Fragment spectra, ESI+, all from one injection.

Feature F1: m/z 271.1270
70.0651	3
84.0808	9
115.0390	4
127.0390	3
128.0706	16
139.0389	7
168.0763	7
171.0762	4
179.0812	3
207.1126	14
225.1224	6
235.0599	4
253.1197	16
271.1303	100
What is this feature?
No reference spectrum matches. No formula scored well. Losses from the precursor: CH2O2 to 225.1224. Small ions: 171.0762 C7H11N2O3+, 139.0389 C7H7O3+, 128.0706 C6H10NO2+, 127.0390 C6H7O3+, 115.0390 C5H7O3+, 84.0808 C5H10N+, 70.0651 C4H8N+. Commonly read as 84.0808 (lysine or pipecolate immonium), 70.0651 (proline immonium), though other structures fit. Retention time: 6.9 min.

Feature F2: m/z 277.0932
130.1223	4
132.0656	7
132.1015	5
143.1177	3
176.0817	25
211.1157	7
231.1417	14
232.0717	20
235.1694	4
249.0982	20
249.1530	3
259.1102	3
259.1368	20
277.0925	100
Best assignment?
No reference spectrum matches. No formula scored well. Losses from the precursor: CO to 249.0982, CH3NO to 232.0717. Small ions: 143.1177 C7H15N2O+, 132.1015 C6H14NO2+, 132.0656 C5H10NO3+, 130.1223 C7H16NO+. Retention time: 6.9 min.

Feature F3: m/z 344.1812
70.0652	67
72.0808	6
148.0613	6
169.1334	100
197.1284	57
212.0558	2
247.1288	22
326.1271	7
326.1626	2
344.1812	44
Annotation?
[M+H]+ of C15H25N3O6; a weak lead is Pro-Val-Glu, CC(C)C(NC(=O)C1CCCN1)C(=O)NC(CCC(=O)O)C(=O)O or something close to it. (p = 0.52). Retention time: 6.9 min.
Candidates for C15H25N3O6 [M+H]+, with the chance of each: Pro-Val-Glu, CC(C)C(NC(=O)C1CCCN1)C(=O)NC(CCC(=O)O)C(=O)O, p=0.36 | something else, p=0.64
Peak formulas, by exact mass: 70.0652 C4H8N+ | 72.0808 C4H10N+ | 148.0613 C5H10NO4+ | 169.1334 C9H17N2O+ | 197.1284 C10H17N2O2+ | 247.1288 C10H19N2O5+ | 344.1812 C15H26N3O6+ precursor

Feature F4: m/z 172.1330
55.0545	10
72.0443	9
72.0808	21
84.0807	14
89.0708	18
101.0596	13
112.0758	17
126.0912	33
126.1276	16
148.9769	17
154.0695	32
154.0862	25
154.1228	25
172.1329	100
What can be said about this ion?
C9H18NO2+; most likely C9H17NO2 as [M+H]+. No structure assigned. (p = 0.83). Retention time: 6.9 min.
Peak formulas, by exact mass: 55.0545 C4H7+ | 72.0443 C3H6NO+ | 72.0808 C4H10N+ | 84.0807 C5H10N+ | 101.0596 C5H9O2+ | 112.0758 C6H10NO+ | 126.0912 C7H12NO+ | 126.1276 C8H16N+ | 154.1228 C9H16NO+ | 172.1329 C9H18NO2+ precursor

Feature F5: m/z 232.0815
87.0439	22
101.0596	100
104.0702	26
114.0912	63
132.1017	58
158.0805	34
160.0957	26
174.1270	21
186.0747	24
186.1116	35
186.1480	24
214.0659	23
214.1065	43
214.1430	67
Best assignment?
Ion formula probably C9H14NO6+. Likely class: Carboxylic acids and derivatives. (p = 0.84). Retention time: 6.9 min.
Peak formulas, by exact mass: 87.0439 C4H7O2+ | 101.0596 C5H9O2+ | 104.0702 C4H10NO2+ | 114.0912 C6H12NO+ | 132.1017 C6H14NO2+ | 158.0805 C7H12NO3+

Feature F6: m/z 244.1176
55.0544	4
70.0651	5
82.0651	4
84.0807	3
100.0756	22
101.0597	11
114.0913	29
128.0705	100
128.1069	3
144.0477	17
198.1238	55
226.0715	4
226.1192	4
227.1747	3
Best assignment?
Ion formula probably C11H18NO5+. (p = 0.58). Retention time: 7.0 min.
Peak formulas, by exact mass: 70.0651 C4H8N+ | 100.0756 C5H10NO+ | 101.0597 C5H9O2+ | 114.0913 C6H12NO+ | 128.0705 C6H10NO2+

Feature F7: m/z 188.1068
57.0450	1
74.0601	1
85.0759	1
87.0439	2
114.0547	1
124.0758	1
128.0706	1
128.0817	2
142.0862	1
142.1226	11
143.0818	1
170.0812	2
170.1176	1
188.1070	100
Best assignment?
Ion formula probably C12H14NO+. Retention time: 7.0 min.

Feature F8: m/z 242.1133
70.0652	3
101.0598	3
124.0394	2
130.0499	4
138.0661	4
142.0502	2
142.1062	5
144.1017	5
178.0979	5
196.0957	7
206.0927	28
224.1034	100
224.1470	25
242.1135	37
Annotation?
Tentatively O=C(O)CCC(NCCc1c[nH]cn1)C(=O)O (C10H15N3O4, [M+H]+). (p = 0.50). Retention time: 7.0 min.
Candidates for C10H15N3O4 [M+H]+, with the chance of each: O=C(O)CCC(NCCc1c[nH]cn1)C(=O)O, p=0.50 | 2-imino-3-methylene-5-(carboxy-threoninyl)pyrrolidine, C=C1CC(C(=O)NC(C(=O)O)C(C)O)NC1=N, p=0.09 | O=C(O)CCCNC(Cc1cnc[nH]1)C(=O)O (in silico), p=0.06 | something else, p=0.35
Peak formulas, by exact mass: 138.0661 C6H8N3O+ | 144.1017 C7H14NO2+ | 178.0979 C9H12N3O+ | 206.0927 C10H12N3O2+ | 224.1034 C10H14N3O3+ | 242.1135 C10H16N3O4+ precursor

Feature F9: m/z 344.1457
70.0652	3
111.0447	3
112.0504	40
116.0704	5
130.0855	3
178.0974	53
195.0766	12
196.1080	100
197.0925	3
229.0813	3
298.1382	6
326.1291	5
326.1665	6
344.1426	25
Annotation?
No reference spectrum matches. Formula candidates: C14H22N3O7+ (71% of fragment height). Small ions: 116.0704 C5H10NO2+, 112.0504 C4H6N3O+. Retention time: 7.0 min.

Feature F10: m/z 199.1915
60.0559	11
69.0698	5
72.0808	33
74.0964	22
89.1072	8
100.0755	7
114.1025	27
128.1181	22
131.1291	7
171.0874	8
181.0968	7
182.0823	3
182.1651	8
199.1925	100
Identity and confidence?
Tentatively 1-(4-aminobutyl)-2-(3-methylbut-2-enyl)guanidine, CC(C)=CCNC(=N)NCCCCN (C10H22N4, [M+H]+). Likely class: Organonitrogen compounds. (p = 0.51). Retention time: 7.0 min.
Candidates for C10H22N4 [M+H]+, with the chance of each: 1-(4-aminobutyl)-2-(3-methylbut-2-enyl)guanidine, CC(C)=CCNC(=N)NCCCCN, p=0.51 | C=CC(C)(C)NC(=N)NCCCCN (in silico), p=0.04 | something else, p=0.45
Peak formulas, by exact mass: 69.0698 C5H9+ | 72.0808 C4H10N+ | 74.0964 C4H12N+ | 89.1072 C4H13N2+ | 114.1025 C5H12N3+ | 128.1181 C6H14N3+ | 131.1291 C5H15N4+ | 182.1651 C10H20N3+ | 199.1925 C10H23N4+ precursor

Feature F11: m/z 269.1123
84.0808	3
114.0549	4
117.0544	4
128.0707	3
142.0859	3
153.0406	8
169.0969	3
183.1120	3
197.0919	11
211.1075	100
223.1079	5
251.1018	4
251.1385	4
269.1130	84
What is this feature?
C12H17N2O5+; most likely C12H16N2O5 as [M+H]+. No structure assigned. (p = 0.88). Retention time: 7.0 min.
Peak formulas, by exact mass: 114.0549 C5H8NO2+ | 197.0919 C9H13N2O3+ | 211.1075 C10H15N2O3+ | 223.1079 C11H15N2O3+ | 269.1130 C12H17N2O5+ precursor

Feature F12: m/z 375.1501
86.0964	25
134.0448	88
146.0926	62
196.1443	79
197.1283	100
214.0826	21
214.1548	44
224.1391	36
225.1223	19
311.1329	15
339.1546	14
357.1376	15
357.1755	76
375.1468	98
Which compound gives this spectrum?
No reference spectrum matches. Formula candidates: C14H23N4O8+ (81% of fragment height). Small ions: 146.0926 C5H12N3O2+, 86.0964 C5H12N+. Commonly read as 86.0964 (leucine or isoleucine immonium), though other structures fit. Retention time: 7.1 min.

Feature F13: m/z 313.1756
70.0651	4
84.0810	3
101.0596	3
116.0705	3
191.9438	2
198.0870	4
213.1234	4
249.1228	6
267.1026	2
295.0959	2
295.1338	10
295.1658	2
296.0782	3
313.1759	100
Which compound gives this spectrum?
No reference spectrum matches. No formula scored well. Losses from the precursor: H2O to 295.1658. Small ions: 116.0705 C5H10NO2+, 101.0596 C5H9O2+, 84.0810 C5H10N+, 70.0651 C4H8N+. Commonly read as 84.0810 (lysine or pipecolate immonium), 70.0651 (proline immonium), though other structures fit. Retention time: 7.1 min.

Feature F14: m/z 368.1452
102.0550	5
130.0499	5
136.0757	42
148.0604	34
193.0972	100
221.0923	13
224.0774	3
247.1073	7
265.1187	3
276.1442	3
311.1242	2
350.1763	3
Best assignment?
[M+H]+ of C16H21N3O7; a weak lead is Gly-Tyr-Glu, NCC(=O)NC(Cc1ccc(O)cc1)C(=O)NC(CCC(=O)O)C(=O)O or something close to it. (p = 0.53). Retention time: 7.1 min.
Candidates for C16H21N3O7 [M+H]+, with the chance of each: Gly-Tyr-Glu, NCC(=O)NC(Cc1ccc(O)cc1)C(=O)NC(CCC(=O)O)C(=O)O, p=0.53 | something else, p=0.47
Peak formulas, by exact mass: 102.0550 C4H8NO2+ | 130.0499 C5H8NO3+ | 136.0757 C8H10NO+ | 148.0604 C5H10NO4+ | 193.0972 C10H13N2O2+ | 221.0923 C11H13N2O3+ | 247.1073 C13H15N2O3+

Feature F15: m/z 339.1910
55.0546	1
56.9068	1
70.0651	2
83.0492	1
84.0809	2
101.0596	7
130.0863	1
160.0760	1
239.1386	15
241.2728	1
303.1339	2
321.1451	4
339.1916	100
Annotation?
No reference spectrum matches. Formula candidates: C17H27N2O5+ (72% of fragment height). Top candidate: [M+H]+ of C17H26N2O5. Under C17H27N2O5+: fragments: 239.1386 C12H19N2O3+, 160.0760 C10H10NO+, 130.0863 C6H12NO2+, 101.0596 C5H9O2+, 84.0809 C5H10N+, 83.0492 C5H7O+, 70.0651 C4H8N+, 55.0546 C4H7+. Retention time: 7.1 min.

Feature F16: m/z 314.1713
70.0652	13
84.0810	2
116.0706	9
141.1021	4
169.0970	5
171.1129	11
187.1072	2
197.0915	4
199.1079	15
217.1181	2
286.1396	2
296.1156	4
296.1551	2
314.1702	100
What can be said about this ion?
Ion formula probably C14H24N3O5+. Possibly formed in the source. (p = 0.58). Retention time: 7.1 min.
Peak formulas, by exact mass: 70.0652 C4H8N+ | 84.0810 C5H10N+ | 116.0706 C5H10NO2+ | 141.1021 C7H13N2O+ | 169.0970 C8H13N2O2+ | 171.1129 C8H15N2O2+ | 187.1072 C8H15N2O3+ | 197.0915 C9H13N2O3+ | 199.1079 C9H15N2O3+ | 217.1181 C9H17N2O4+ | 286.1396 C12H20N3O5+ | 314.1702 C14H24N3O5+ precursor

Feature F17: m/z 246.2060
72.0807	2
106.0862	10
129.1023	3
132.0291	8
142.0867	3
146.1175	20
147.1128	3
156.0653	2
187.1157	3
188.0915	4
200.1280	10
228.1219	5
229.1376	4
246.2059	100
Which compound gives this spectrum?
C13H28NO3+; most likely C13H27NO3 as [M+H]+. No structure assigned. Retention time: 7.1 min.

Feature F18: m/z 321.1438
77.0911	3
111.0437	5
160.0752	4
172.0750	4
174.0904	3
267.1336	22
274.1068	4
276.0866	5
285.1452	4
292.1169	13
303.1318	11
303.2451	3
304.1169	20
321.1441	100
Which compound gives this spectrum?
Ion formula probably C16H21N2O5+. (p = 0.81). Retention time: 7.1 min.
Peak formulas, by exact mass: 111.0437 C6H7O2+ | 160.0752 C10H10NO+ | 172.0750 C11H10NO+ | 174.0904 C11H12NO+ | 267.1336 C13H19N2O4+ | 274.1068 C15H16NO4+ | 276.0866 C14H14NO5+ | 292.1169 C15H18NO5+ | 304.1169 C16H18NO5+ | 321.1441 C16H21N2O5+ precursor

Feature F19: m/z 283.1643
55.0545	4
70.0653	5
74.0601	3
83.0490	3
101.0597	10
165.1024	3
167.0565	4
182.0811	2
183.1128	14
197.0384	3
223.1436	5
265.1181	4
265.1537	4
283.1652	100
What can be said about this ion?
Ion formula probably C14H23N2O4+. A better scan would help confirm this. (p = 0.87). Retention time: 7.2 min.
Peak formulas, by exact mass: 55.0545 C4H7+ | 70.0653 C4H8N+ | 74.0601 C3H8NO+ | 83.0490 C5H7O+ | 101.0597 C5H9O2+ | 165.1024 C9H13N2O+ | 182.0811 C9H12NO3+ | 183.1128 C9H15N2O2+ | 223.1436 C12H19N2O2+ | 265.1537 C14H21N2O3+ | 283.1652 C14H23N2O4+ precursor

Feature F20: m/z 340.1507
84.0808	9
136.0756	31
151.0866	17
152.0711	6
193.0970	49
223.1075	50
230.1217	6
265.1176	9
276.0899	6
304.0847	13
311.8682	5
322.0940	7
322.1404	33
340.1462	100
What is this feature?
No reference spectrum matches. Formula candidates: C15H22N3O6+ (70% of fragment height). Losses from the precursor: H2O to 322.1404. Small ions: 152.0711 C8H10NO2+, 151.0866 C8H11N2O+, 136.0756 C8H10NO+, 84.0808 C5H10N+. Commonly read as 136.0756 (tyrosine immonium), 84.0808 (lysine or pipecolate immonium), though other structures fit. Retention time: 7.2 min.

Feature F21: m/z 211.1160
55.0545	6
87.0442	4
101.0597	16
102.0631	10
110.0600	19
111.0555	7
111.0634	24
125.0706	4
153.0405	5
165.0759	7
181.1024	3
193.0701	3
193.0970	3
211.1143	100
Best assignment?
Composition C11H16NO3+; not identified further. The selected precursor is its M+1 isotope peak. Retention time: 7.2 min.

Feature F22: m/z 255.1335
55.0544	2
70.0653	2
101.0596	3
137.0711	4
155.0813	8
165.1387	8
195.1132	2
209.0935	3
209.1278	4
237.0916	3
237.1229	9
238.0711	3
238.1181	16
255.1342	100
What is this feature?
Ion formula probably C12H19N2O4+. (p = 0.81). Retention time: 7.2 min.
Peak formulas, by exact mass: 55.0544 C4H7+ | 70.0653 C4H8N+ | 101.0596 C5H9O2+ | 137.0711 C7H9N2O+ | 155.0813 C7H11N2O2+ | 165.1387 C10H17N2+ | 195.1132 C10H15N2O2+ | 209.1278 C11H17N2O2+ | 237.1229 C12H17N2O3+ | 255.1342 C12H19N2O4+ precursor

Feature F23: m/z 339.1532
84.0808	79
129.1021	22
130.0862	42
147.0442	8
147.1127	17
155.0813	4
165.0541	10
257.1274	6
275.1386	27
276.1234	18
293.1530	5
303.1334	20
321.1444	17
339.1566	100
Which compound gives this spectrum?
Ion formula probably C16H23N2O6+. (p = 0.51). Retention time: 7.3 min.
Peak formulas, by exact mass: 84.0808 C5H10N+ | 129.1021 C6H13N2O+ | 130.0862 C6H12NO2+ | 147.0442 C9H7O2+ | 147.1127 C6H15N2O2+ | 155.0813 C7H11N2O2+ | 165.0541 C9H9O3+ | 257.1274 C15H17N2O2+ | 275.1386 C15H19N2O3+ | 276.1234 C15H18NO4+ | 303.1334 C16H19N2O4+ | 321.1444 C16H21N2O5+ | 339.1566 C16H23N2O6+ precursor

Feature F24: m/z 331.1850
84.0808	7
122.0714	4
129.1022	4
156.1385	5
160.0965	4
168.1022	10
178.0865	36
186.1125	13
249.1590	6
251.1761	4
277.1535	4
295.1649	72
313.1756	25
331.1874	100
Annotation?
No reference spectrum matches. Formula candidates: C15H27N2O6+ (90% of fragment height). Top candidate: [M+H]+ of C15H26N2O6. Under C15H27N2O6+: fragments: 313.1756 C15H25N2O5+, 295.1649 C15H23N2O4+, 277.1535 C15H21N2O3+, 251.1761 C14H23N2O2+, 249.1590 C14H21N2O2+, 186.1125 C9H16NO3+, 178.0865 C10H12NO2+, 168.1022 C9H14NO2+, 160.0965 C7H14NO3+, 156.1385 C9H18NO+, 129.1022 C6H13N2O+, 84.0808 C5H10N+. Losses from the precursor: H2O to 313.1756, 2 H2O to 295.1649. Retention time: 7.3 min.

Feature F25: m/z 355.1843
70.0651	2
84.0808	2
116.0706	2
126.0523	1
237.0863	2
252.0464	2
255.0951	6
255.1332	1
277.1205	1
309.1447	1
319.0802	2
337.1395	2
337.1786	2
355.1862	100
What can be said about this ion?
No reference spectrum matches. No formula scored well. Small ions: 116.0706 C5H10NO2+, 84.0808 C5H10N+, 70.0651 C4H8N+. Commonly read as 84.0808 (lysine or pipecolate immonium), 70.0651 (proline immonium), though other structures fit. Retention time: 7.3 min.

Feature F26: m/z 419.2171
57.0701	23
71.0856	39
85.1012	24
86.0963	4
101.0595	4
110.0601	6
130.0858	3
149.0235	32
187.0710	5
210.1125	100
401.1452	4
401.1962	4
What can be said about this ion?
Ion formula probably C22H31N2O6+. (p = 0.58). Retention time: 7.3 min.
Peak formulas, by exact mass: 57.0701 C4H9+ | 71.0856 C5H11+ | 85.1012 C6H13+ | 101.0595 C5H9O2+ | 110.0601 C6H8NO+ | 149.0235 C8H5O3+ | 187.0710 C7H11N2O4+ | 210.1125 C11H16NO3+

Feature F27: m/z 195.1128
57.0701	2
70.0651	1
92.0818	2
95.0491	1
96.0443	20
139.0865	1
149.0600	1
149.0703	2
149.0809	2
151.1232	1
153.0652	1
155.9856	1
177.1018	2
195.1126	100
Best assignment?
C10H15N2O2+; most likely C10H14N2O2 as [M+H]+. No structure assigned. (p = 0.71). Retention time: 7.3 min.
Peak formulas, by exact mass: 57.0701 C4H9+ | 70.0651 C4H8N+ | 95.0491 C6H7O+ | 96.0443 C5H6NO+ | 139.0865 C7H11N2O+ | 149.0600 C9H9O2+ | 149.0703 C8H9N2O+ | 151.1232 C9H15N2+ | 153.0652 C7H9N2O2+ | 177.1018 C10H13N2O+ | 195.1126 C10H15N2O2+ precursor

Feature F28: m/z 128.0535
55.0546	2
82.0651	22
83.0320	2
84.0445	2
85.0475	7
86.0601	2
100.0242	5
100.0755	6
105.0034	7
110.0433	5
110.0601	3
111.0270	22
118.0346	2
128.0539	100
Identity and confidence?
Composition C5H7N2O2+; not identified further. The selected precursor is its M+1 isotope peak. Retention time: 7.3 min.

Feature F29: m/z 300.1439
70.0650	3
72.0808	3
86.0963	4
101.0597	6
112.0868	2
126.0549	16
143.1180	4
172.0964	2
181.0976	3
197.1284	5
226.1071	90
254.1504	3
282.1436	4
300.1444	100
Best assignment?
Ion formula probably C14H22NO6+. This ion alone may not settle the call. (p = 0.81). Retention time: 7.4 min.
Peak formulas, by exact mass: 86.0963 C5H12N+ | 101.0597 C5H9O2+ | 126.0549 C6H8NO2+ | 226.1071 C11H16NO4+ | 300.1444 C14H22NO6+ precursor

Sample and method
Organism or sample type: Homo sapiens
Method: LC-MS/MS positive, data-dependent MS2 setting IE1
Material: stool
Extract: wet
Treatment: vegan diet
Dataset: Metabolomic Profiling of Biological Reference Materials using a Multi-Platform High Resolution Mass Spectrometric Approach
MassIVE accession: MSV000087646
